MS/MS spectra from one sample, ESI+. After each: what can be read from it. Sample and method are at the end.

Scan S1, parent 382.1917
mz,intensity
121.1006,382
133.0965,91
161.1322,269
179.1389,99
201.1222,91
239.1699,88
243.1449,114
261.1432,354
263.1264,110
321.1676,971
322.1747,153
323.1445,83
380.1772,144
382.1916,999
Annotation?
Fragments with one fitting formula: 161.1322 C12H17+, 121.1006 C9H13+. No confident formula. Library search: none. Observed at 4.6 min.

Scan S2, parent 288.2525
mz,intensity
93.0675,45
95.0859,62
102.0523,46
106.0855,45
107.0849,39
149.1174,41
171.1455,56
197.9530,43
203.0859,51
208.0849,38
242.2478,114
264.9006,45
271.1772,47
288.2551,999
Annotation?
Mass differences fit CH2O2 to 242.2478. Fragments with one fitting formula: 149.1174 C7H17O3+, 106.0855 C4H12NO2+. No confident formula. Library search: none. Observed at 4.7 min.

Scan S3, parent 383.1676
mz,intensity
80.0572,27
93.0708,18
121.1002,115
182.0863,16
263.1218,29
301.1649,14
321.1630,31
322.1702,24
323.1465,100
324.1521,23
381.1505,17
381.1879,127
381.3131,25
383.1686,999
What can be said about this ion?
Mass differences fit C2H4O2 to 323.1465. Best ion formula, uncertain: C17H28NaO8+. A better scan would help confirm this. Observed at 4.6 min.

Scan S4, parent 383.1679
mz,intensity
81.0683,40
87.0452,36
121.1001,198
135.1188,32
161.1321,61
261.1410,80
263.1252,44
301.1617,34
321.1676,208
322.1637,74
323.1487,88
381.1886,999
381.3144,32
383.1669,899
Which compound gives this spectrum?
C17H28NaO8+; most likely C17H28O8 as [M+Na]+. No structure assigned. Observed at 4.6 min.

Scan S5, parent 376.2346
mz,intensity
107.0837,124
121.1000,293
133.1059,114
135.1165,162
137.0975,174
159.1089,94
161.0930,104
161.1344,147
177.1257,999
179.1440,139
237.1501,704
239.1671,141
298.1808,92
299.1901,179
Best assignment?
Best ion formula, uncertain: C18H34NO7+. A better scan would help confirm this. Observed at 4.6 min.

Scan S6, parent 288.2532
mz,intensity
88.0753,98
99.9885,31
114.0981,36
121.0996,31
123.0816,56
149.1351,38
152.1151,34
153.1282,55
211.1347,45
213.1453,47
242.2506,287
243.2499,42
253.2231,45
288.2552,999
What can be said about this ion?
Fragments with one fitting formula: 88.0753 C4H10NO+. No confident formula. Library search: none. Observed at 4.7 min.

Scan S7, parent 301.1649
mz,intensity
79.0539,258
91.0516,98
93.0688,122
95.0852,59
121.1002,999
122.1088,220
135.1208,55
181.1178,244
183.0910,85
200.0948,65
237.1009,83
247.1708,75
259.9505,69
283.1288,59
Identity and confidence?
Mass differences fit C6H12O6 to 121.1002. Best ion formula, uncertain: C15H25O6+. Estimated probability 0.60. Observed at 4.6 min.

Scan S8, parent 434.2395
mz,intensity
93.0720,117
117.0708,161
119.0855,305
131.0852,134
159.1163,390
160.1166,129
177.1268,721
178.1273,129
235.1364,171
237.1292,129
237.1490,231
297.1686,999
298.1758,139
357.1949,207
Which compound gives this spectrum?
Best ion formula, uncertain: C20H36NO9+. A better scan would help confirm this. Estimated probability 0.82. Observed at 4.6 min.

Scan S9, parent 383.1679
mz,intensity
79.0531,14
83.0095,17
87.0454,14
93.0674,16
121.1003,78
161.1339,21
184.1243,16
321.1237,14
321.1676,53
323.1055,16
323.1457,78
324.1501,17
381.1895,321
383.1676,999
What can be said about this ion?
Mass differences fit C2H4O2 to 323.1457. C17H28NaO8+; most likely C17H28O8 as [M+Na]+. No structure assigned. Observed at 4.6 min.

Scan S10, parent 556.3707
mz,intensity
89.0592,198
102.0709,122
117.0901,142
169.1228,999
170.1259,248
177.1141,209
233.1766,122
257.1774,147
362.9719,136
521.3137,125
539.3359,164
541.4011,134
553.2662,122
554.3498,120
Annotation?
Fragments with one fitting formula: 169.1228 C10H17O2+, 89.0592 C4H9O2+. No confident formula. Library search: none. Observed at 4.6 min.

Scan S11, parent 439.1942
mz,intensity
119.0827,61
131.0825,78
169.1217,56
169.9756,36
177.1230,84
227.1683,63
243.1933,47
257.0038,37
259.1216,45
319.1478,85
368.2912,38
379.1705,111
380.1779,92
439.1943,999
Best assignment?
Mass differences fit C2H4O2 to 379.1705. Best ion formula, uncertain: C20H32NaO9+. Observed at 4.6 min.

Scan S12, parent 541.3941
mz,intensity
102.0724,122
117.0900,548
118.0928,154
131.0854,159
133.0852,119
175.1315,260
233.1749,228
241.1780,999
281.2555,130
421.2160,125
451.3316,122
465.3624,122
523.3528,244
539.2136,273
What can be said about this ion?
Best ion formula, uncertain: C27H57O10+. Likely class: Organooxygen compounds. Estimated probability 0.63. Observed at 4.7 min.
Ranked candidates for C27H56O10 [M+H]+: PPG (9), CC(O)COC(C)COC(C)COC(C)COC(C)COC(C)COC(C)COC(C)COC(C)CO 34% | something else 66%

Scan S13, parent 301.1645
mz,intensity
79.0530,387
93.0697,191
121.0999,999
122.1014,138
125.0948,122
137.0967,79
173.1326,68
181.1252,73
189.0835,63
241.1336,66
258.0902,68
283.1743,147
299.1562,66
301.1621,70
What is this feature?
Mass differences fit C6H12O6 to 121.0999. C15H25O6+; most likely C15H24O6 as [M+H]+. No structure assigned. Estimated probability 0.74. Observed at 4.6 min.

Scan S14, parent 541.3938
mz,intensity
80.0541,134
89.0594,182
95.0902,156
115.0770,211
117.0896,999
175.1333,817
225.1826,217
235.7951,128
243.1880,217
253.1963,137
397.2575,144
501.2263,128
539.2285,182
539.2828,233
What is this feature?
The ion is C27H57O10+. Much of the strong signal is not assigned to this ion. Observed at 4.7 min.

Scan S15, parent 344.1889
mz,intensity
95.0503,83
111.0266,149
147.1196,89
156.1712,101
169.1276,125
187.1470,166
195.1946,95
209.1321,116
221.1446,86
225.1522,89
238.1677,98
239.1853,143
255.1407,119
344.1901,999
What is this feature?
Best ion formula, uncertain: C17H30NO4S+. The call may need more than this one scan. Observed at 4.6 min.

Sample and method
Sample origin: Homo sapiens
Mass spectrometer: maXis
Study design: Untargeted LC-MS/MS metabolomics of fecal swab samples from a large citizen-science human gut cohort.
Material: feces
Extract: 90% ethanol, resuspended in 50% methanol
Clinical group: healthy
Project: AmericanGut3K dataset
MassIVE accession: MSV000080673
